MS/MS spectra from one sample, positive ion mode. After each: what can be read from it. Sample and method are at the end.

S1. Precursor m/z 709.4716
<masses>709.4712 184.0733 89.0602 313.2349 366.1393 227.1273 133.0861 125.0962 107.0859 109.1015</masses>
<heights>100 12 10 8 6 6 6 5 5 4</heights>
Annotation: Fragments with one fitting formula: 133.0861 C6H13O3+, 109.1015 C8H13+, 107.0859 C8H11+, 89.0602 C4H9O2+. Possible markers: 133.0861 (polyethylene glycol unit), 89.0602 (polyethylene glycol unit). Retention time: 5.3 min.

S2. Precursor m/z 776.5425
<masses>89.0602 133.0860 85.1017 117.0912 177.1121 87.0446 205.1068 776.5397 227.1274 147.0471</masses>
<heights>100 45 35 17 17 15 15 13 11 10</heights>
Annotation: Fragments with one fitting formula: 133.0860 C6H13O3+, 117.0912 C6H13O2+, 89.0602 C4H9O2+, 87.0446 C4H7O2+, 85.1017 C6H13+. Possible markers: 133.0860 (polyethylene glycol unit), 89.0602 (polyethylene glycol unit). Retention time: 5.4 min.

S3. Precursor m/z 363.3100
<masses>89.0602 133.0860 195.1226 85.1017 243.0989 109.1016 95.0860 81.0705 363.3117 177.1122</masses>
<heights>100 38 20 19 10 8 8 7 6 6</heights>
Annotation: [M+H]+ of C20H42O5; a weak lead is 3,6,9,12-Tetraoxatetracosan-1-ol, CCCCCCCCCCCCOCCOCCOCCOCCO or something close to it. Class: Organooxygen compounds. Confidence 0.57. Retention time: 5.4 min.
Annotated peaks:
- m/z 81.0705 C6H9+
- m/z 85.1017 C6H13+
- m/z 95.0860 C7H11+
- m/z 109.1016 C8H13+
- m/z 195.1226 C8H19O5+
- m/z 363.3117 C20H43O5+ (precursor)
Possible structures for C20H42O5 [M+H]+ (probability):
- 3,6,9,12-Tetraoxatetracosan-1-ol, CCCCCCCCCCCCOCCOCCOCCOCCO (0.30)
- 2-[2-[2-[2-(3-methylundecoxy)ethoxy]ethoxy]ethoxy]ethanol, CCCCCCCCC(C)CCOCCOCCOCCOCCO (0.03)
- not listed (0.67)

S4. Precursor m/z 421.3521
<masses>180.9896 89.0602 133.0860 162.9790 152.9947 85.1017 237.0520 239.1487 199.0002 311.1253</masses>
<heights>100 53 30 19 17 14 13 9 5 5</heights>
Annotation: C23H49O6+; most likely C23H48O6 as [M+H]+. No structure assigned. Some main peaks are unassigned, so the spectrum may be mixed. Retention time: 5.6 min.

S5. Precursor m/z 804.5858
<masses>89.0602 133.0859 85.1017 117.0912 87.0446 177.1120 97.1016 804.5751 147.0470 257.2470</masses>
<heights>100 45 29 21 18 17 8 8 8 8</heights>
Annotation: Fragments with one fitting formula: 133.0859 C6H13O3+, 117.0912 C6H13O2+, 97.1016 C7H13+, 89.0602 C4H9O2+, 87.0446 C4H7O2+, 85.1017 C6H13+. Possible markers: 133.0859 (polyethylene glycol unit), 89.0602 (polyethylene glycol unit). Retention time: 5.6 min.

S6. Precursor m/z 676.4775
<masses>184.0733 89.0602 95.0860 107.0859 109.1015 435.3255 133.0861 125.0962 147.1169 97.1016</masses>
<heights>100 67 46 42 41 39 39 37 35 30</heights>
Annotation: Fragments with one fitting formula: 147.1169 C11H15+, 133.0861 C6H13O3+, 109.1015 C8H13+, 107.0859 C8H11+, 97.1016 C7H13+, 95.0860 C7H11+, 89.0602 C4H9O2+. Possible markers: 133.0861 (polyethylene glycol unit), 89.0602 (polyethylene glycol unit). Tentative formulas, best first: C31H72N3O8P2+ (100% of fragment height). Retention time: 5.6 min.

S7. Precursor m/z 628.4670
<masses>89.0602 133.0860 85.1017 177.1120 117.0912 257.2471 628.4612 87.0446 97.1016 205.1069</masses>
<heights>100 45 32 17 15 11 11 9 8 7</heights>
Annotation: Fragments with one fitting formula: 133.0860 C6H13O3+, 117.0912 C6H13O2+, 97.1016 C7H13+, 89.0602 C4H9O2+, 87.0446 C4H7O2+, 85.1017 C6H13+. Possible markers: 133.0860 (polyethylene glycol unit), 89.0602 (polyethylene glycol unit). Retention time: 5.7 min.

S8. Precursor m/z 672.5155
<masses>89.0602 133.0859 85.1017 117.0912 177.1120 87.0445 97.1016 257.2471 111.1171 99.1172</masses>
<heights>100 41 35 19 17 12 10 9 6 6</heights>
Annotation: Fragments with one fitting formula: 133.0859 C6H13O3+, 117.0912 C6H13O2+, 111.1171 C8H15+, 99.1172 C7H15+, 97.1016 C7H13+, 89.0602 C4H9O2+, 87.0445 C4H7O2+, 85.1017 C6H13+. Possible markers: 133.0859 (polyethylene glycol unit), 89.0602 (polyethylene glycol unit). Retention time: 5.7 min.

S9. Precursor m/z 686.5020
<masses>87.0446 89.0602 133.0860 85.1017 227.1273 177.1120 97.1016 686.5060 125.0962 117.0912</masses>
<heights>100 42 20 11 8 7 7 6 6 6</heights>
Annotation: C34H72NO12+; most likely C34H68O12 as [M+NH4]+. No structure assigned. Confidence 0.81. Retention time: 5.7 min.
Annotated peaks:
- m/z 85.1017 C6H13+
- m/z 87.0446 C4H7O2+
- m/z 89.0602 C4H9O2+
- m/z 97.1016 C7H13+
- m/z 117.0912 C6H13O2+
- m/z 133.0860 C6H13O3+
- m/z 177.1120 C8H17O4+
- m/z 227.1273 C12H19O4+
- m/z 686.5060 C34H72NO12+ (precursor)
Possible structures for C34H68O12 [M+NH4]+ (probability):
- CCCCCCCCCCCCOCCOCCOCCOCCOCCOCCOCCOCCOCCOCCOC(C)=O (0.43)
- CCCCCCCCCCCCOCCOCCOCCOCCOCCOCCOCCOCCOCCOCCC(=O)OC (0.04)
- not listed (0.53)

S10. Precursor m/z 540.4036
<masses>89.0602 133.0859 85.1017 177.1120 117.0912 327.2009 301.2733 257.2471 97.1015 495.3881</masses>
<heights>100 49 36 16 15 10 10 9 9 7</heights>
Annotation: Fragments with one fitting formula: 133.0859 C6H13O3+, 117.0912 C6H13O2+, 97.1015 C7H13+, 89.0602 C4H9O2+, 85.1017 C6H13+. Possible markers: 133.0859 (polyethylene glycol unit), 89.0602 (polyethylene glycol unit). Tentative formulas, best first: C27H59NO7P+ (85% of fragment height). Retention time: 5.7 min.

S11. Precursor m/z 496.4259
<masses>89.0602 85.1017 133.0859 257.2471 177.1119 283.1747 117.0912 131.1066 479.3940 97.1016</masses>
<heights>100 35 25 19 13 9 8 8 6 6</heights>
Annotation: Fragments with one fitting formula: 133.0859 C6H13O3+, 131.1066 C7H15O2+, 117.0912 C6H13O2+, 97.1016 C7H13+, 89.0602 C4H9O2+, 85.1017 C6H13+. Possible markers: 133.0859 (polyethylene glycol unit), 89.0602 (polyethylene glycol unit). Retention time: 5.7 min.

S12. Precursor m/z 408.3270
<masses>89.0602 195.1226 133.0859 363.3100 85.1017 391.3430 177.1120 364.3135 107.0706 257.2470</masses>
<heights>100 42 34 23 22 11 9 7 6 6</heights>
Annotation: Fragments with one fitting formula: 133.0859 C6H13O3+, 107.0706 C4H11O3+, 89.0602 C4H9O2+, 85.1017 C6H13+. Possible markers: 133.0859 (polyethylene glycol unit), 89.0602 (polyethylene glycol unit). Retention time: 5.7 min.

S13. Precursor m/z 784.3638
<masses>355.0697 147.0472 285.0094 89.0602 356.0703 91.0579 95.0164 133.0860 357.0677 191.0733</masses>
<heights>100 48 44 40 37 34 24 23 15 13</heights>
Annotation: Fragments with one fitting formula: 133.0860 C6H13O3+, 89.0602 C4H9O2+. Possible markers: 133.0860 (polyethylene glycol unit), 89.0602 (polyethylene glycol unit). Retention time: 5.8 min.

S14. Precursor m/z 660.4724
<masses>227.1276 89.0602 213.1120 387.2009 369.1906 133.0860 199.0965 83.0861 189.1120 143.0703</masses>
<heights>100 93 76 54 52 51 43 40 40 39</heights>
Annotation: Fragments with one fitting formula: 143.0703 C7H11O3+, 133.0860 C6H13O3+, 89.0602 C4H9O2+, 83.0861 C6H11+. Possible markers: 133.0860 (polyethylene glycol unit), 89.0602 (polyethylene glycol unit). Retention time: 5.9 min.

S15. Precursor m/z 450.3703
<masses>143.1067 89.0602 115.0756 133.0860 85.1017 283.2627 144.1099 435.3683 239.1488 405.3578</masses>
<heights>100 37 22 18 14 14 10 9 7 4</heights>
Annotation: Fragments with one fitting formula: 143.1067 C8H15O2+, 133.0860 C6H13O3+, 115.0756 C6H11O2+, 89.0602 C4H9O2+, 85.1017 C6H13+. Possible markers: 133.0860 (polyethylene glycol unit), 89.0602 (polyethylene glycol unit). Retention time: 5.9 min.

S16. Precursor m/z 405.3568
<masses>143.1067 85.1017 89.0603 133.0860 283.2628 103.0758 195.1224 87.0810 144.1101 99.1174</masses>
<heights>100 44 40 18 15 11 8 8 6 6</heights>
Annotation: Best ion formula, uncertain: C23H49O5+. This ion alone may not settle the call. Confidence 0.70. Retention time: 5.9 min.
Annotated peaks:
- m/z 85.1017 C6H13+
- m/z 87.0810 C5H11O+
- m/z 99.1174 C7H15+
- m/z 103.0758 C5H11O2+
- m/z 143.1067 C8H15O2+
- m/z 195.1224 C8H19O5+

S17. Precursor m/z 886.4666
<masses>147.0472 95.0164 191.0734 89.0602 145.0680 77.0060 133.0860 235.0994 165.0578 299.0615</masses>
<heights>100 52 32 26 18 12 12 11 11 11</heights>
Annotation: Fragments with one fitting formula: 133.0860 C6H13O3+, 89.0602 C4H9O2+. Possible markers: 89.0602 (polyethylene glycol unit). Retention time: 6.0 min.

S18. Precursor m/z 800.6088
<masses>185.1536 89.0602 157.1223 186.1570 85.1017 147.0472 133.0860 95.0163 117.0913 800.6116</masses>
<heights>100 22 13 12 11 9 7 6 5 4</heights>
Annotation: [M+NH4]+ of C41H82O13; a weak lead is CCCCCCCCCCOCCOCCOCCOCCOCCOCCOCCOCCOCCOCCOCCOC(=O)CCCCCCCC or something close to it. Confidence 0.58. Retention time: 6.0 min.
Annotated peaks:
- m/z 85.1017 C6H13+
- m/z 89.0602 C4H9O2+
- m/z 117.0913 C6H13O2+
- m/z 133.0860 C6H13O3+
- m/z 157.1223 C9H17O2+
- m/z 185.1536 C11H21O2+
- m/z 800.6116 C41H86NO13+ (precursor)
Possible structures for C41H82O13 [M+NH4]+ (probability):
- CCCCCCCCCCOCCOCCOCCOCCOCCOCCOCCOCCOCCOCCOCCOC(=O)CCCCCCCC (0.58)
- not listed (0.42)

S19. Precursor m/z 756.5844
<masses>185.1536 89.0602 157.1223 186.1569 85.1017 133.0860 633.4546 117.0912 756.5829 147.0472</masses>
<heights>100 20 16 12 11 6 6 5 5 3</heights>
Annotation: Fragments with one fitting formula: 157.1223 C9H17O2+, 133.0860 C6H13O3+, 89.0602 C4H9O2+, 85.1017 C6H13+. Possible markers: 89.0602 (polyethylene glycol unit). Tentative formulas, best first: C39H82NO12+ (75% of fragment height). Retention time: 6.0 min.

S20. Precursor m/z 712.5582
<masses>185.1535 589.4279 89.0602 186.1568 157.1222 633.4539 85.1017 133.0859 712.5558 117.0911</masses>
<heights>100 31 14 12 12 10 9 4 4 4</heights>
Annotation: Fragments with one fitting formula: 157.1222 C9H17O2+, 89.0602 C4H9O2+, 85.1017 C6H13+. Retention time: 6.0 min.

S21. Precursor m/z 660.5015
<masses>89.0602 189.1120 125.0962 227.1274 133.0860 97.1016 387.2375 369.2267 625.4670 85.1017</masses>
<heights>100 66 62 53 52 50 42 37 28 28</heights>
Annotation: Mass differences fit H2O + NH3 to 625.4670. Fragments with one fitting formula: 133.0860 C6H13O3+, 97.1016 C7H13+, 89.0602 C4H9O2+, 85.1017 C6H13+. Possible markers: 133.0860 (polyethylene glycol unit), 89.0602 (polyethylene glycol unit). Retention time: 6.0 min.

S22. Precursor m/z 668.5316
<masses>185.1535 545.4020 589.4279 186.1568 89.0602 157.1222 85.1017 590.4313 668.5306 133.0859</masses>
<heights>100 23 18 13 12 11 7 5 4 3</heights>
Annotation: Fragments with one fitting formula: 157.1222 C9H17O2+, 89.0602 C4H9O2+, 85.1017 C6H13+. Tentative formulas, best first: C35H74NO10+ (65% of fragment height). Retention time: 6.1 min.

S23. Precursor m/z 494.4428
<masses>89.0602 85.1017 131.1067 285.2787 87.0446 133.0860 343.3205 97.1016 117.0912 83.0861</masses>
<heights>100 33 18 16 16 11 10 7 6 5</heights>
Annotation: [M+NH4]+ of C27H56O6; a weak lead is CCCCCCCCCCCCCCOCC(C)OCC(C)OCC(C)OCCOCCO or something close to it. Confidence 0.51. Retention time: 6.1 min.
Annotated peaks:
- m/z 83.0861 C6H11+
- m/z 85.1017 C6H13+
- m/z 87.0446 C4H7O2+
- m/z 97.1016 C7H13+
- m/z 117.0912 C6H13O2+
- m/z 131.1067 C7H15O2+
Possible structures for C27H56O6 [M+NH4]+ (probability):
- CCCCCCCCCCCCCCOCC(C)OCC(C)OCC(C)OCCOCCO (0.25)
- CCCCCCCCCCCCCCOCCOCCOCC(C)OCCOCCOCC (in silico) (0.04)
- not listed (0.71)

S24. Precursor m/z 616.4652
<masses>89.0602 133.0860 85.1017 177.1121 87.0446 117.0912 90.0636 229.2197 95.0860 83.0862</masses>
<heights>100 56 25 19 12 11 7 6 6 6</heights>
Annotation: [M+NH4]+ of C30H62O11; a weak lead is CCCCCCCCCCOCCOCCOCCOCCOCCOCCOCCOCCOCCOCCO or something close to it. Class: Organooxygen compounds. Confidence 0.52. Retention time: 6.1 min.
Annotated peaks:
- m/z 83.0862 C6H11+
- m/z 85.1017 C6H13+
- m/z 87.0446 C4H7O2+
- m/z 89.0602 C4H9O2+
- m/z 95.0860 C7H11+
- m/z 117.0912 C6H13O2+
- m/z 133.0860 C6H13O3+
- m/z 177.1121 C8H17O4+
Possible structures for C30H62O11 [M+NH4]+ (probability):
- CCCCCCCCCCOCCOCCOCCOCCOCCOCCOCCOCCOCCOCCO (0.35)
- not listed (0.65)

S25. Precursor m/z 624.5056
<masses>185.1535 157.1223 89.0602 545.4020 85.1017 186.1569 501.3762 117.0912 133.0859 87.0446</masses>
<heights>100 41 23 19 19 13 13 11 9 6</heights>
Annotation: Likely CCCCCCCCCCOCCOCCOCCOCCOCCOCCOCCOC(=O)CCCCCCCC or a close isomer (C33H66O9, [M+NH4]+). Confidence 0.73. Retention time: 6.1 min.
Annotated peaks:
- m/z 85.1017 C6H13+
- m/z 87.0446 C4H7O2+
- m/z 117.0912 C6H13O2+
- m/z 157.1223 C9H17O2+
- m/z 185.1535 C11H21O2+
Possible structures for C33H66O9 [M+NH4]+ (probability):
- CCCCCCCCCCOCCOCCOCCOCCOCCOCCOCCOC(=O)CCCCCCCC (0.73)
- not listed (0.27)

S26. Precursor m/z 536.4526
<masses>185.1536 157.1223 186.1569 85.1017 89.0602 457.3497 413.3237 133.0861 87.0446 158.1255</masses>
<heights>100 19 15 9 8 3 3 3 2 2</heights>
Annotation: Tentative formulas, best first: C29H62NO7+ (75% of fragment height). Assuming C29H62NO7+: peaks explained: 185.1536 C11H21O2+, 157.1223 C9H17O2+, 85.1017 C6H13+. Retention time: 6.1 min.

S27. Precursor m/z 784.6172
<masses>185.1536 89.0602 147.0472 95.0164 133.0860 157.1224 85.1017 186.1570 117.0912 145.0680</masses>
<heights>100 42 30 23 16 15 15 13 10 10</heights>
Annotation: Fragments with one fitting formula: 157.1224 C9H17O2+, 133.0860 C6H13O3+, 117.0912 C6H13O2+, 89.0602 C4H9O2+, 85.1017 C6H13+. Possible markers: 133.0860 (polyethylene glycol unit), 89.0602 (polyethylene glycol unit). Retention time: 6.3 min.

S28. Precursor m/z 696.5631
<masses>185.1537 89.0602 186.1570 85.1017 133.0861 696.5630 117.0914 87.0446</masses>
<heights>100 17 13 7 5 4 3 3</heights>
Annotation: Fragments with one fitting formula: 133.0861 C6H13O3+, 89.0602 C4H9O2+, 85.1017 C6H13+. Possible markers: 89.0602 (polyethylene glycol unit). Tentative formulas, best first: C37H78NO10+ (82% of fragment height). Retention time: 6.3 min.

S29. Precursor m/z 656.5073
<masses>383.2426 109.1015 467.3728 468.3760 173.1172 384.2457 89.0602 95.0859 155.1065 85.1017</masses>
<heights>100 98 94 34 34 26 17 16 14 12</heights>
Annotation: Best ion formula, uncertain: C37H70NO8+. Retention time: 6.4 min.
Annotated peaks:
- m/z 85.1017 C6H13+
- m/z 95.0859 C7H11+
- m/z 109.1015 C8H13+
- m/z 155.1065 C9H15O2+
- m/z 173.1172 C9H17O3+
- m/z 383.2426 C21H35O6+
- m/z 467.3728 C28H51O5+

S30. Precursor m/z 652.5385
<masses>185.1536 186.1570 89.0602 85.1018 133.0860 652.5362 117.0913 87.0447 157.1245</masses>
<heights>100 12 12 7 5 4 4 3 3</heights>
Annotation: Fragments with one fitting formula: 89.0602 C4H9O2+, 85.1018 C6H13+. Retention time: 6.4 min.

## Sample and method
Source given for the study: environmental samples
MS platform: Q-Exactive
Preparation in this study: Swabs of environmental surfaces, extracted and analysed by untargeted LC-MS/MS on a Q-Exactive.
Material: environmental swab
Setting: human habitat
Study: MS Human Habitat Group 2
